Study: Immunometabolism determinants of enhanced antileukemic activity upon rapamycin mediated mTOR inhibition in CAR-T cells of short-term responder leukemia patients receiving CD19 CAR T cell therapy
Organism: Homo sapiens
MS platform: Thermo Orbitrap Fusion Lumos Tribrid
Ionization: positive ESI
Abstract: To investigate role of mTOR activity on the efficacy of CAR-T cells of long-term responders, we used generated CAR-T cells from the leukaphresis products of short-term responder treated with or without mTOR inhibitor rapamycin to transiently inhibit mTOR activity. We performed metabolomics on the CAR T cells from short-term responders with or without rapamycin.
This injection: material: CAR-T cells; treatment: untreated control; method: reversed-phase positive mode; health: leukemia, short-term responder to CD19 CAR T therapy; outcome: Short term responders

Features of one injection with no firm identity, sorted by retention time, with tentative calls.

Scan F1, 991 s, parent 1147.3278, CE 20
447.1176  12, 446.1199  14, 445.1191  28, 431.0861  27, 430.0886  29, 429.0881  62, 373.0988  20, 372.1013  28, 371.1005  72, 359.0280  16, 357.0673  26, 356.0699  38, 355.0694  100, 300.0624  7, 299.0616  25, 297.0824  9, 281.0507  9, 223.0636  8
Likely siloxane background ion.

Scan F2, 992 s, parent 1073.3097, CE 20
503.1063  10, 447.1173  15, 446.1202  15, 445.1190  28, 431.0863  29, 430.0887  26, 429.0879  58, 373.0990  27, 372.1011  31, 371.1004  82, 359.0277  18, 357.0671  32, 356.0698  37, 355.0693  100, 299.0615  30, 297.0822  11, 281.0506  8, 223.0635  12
Likely siloxane background ion.

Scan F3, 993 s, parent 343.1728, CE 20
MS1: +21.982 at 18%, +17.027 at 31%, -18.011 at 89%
343.1721  100 <C15H28NaO7+ precursor>, 255.1200  42 <C11H20NaO5+ (loss of C4H8O2)>, 211.0939  22 <C9H16NaO4+>, 197.0786  10 <C8H14NaO4+>, 195.0991  11 <C9H16NaO3+>, 183.0626  25 <C7H12NaO4+>, 181.0833  22 <C8H14NaO3+>, 155.0678  10 <C6H12NaO3+>, 137.0571  21 <C6H10NaO2+>, 133.0857  13 <C6H13O3+>, 123.0801  25 <C8H11O+>, 123.0414  45 <C5H8NaO2+>, 113.0593  10 <C6H9O2+>, 111.0803  10 <C7H11O+>, 109.1009  12 <C8H13+>, 99.0439  13 <C5H7O2+>, 97.0645  22 <C6H9O+>, 95.0855  11 <C7H11+>
Best ion formula, uncertain: C15H28NaO7+.

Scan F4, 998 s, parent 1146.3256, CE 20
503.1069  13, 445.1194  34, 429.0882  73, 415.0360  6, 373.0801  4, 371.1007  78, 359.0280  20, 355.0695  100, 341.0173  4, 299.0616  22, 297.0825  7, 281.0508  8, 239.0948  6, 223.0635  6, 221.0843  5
Likely siloxane background ion.

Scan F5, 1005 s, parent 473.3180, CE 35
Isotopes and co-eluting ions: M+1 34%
417.2546  6 <C25H38O3P+ (loss of C4H8)>, 362.1956  11, 361.1921  100 <C21H30O3P+>, 305.1299  44 <C17H22O3P+>, 267.1201  5, 255.1202  4, 249.0673  8 <C13H14O3P+>, 181.0836  4, 123.0416  6, 57.0698  5 <C4H9+>
C29H46O3P+; most likely C29H45O3P as [M+H]+. No structure assigned. Likely class: Benzene and substituted derivatives.
Ranked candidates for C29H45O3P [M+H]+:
- CC(C)(C)c1ccc(OP(C)(=O)Oc2ccc(C(C)(C)C)cc2C(C)(C)C)c(C(C)(C)C)c1 (25%)
- bis(2,4-ditert-butylphenyl) methyl phosphite, COP(Oc1ccc(C(C)(C)C)cc1C(C)(C)C)Oc1ccc(C(C)(C)C)cc1C(C)(C)C (14%)
- Cc1cc(C(C)(C)C)c(OP(O)Oc2ccc(C(C)(C)C)cc2C(C)(C)C)c(C(C)(C)C)c1 (11%)
- something else (50%)

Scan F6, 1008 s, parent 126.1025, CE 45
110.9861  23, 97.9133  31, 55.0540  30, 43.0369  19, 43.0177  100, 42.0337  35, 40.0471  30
Fragments with one fitting formula: 55.0540 C4H7+, 42.0337 C2H4N+. No formula scored well. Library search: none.

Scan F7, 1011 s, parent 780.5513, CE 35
597.4843  22, 575.5026  18 <C37H67O4+>, 361.0260  17, 358.0679  14, 357.0674  26, 356.0703  12, 355.0694  13, 301.0589  15, 299.0614  14, 287.0068  17, 286.0101  10, 285.0096  17, 223.0635  10, 184.0731  18, 146.9815  100 <C2H5NaO4P+>, 91.0571  11, 86.0962  31 <C5H12N+>, 73.0466  35
C42H80NNaO8P+; most likely C42H80NO8P as [M+Na]+. No structure assigned. Likely class: Glycerophospholipids. The spectrum may be mixed.

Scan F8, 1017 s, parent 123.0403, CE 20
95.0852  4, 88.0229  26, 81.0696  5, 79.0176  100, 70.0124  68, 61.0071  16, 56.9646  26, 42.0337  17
Probably not a sample metabolite as such: magnesium adduct ion, MgC4H7N2O+. The spectrum may be mixed.

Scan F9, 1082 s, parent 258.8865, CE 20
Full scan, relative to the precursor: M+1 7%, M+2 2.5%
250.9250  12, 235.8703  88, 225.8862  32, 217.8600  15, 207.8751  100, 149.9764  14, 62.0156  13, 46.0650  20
Likely inorganic or metal-containing ion.

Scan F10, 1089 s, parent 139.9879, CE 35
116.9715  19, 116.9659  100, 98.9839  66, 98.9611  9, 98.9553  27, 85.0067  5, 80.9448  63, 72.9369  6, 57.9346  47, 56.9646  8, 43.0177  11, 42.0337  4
Likely inorganic or metal-containing ion. The spectrum may be mixed.

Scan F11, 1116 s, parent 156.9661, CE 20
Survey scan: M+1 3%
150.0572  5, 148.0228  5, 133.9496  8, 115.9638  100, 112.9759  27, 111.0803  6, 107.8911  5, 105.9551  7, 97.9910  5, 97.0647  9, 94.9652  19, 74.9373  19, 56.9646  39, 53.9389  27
Likely inorganic or metal-containing ion.
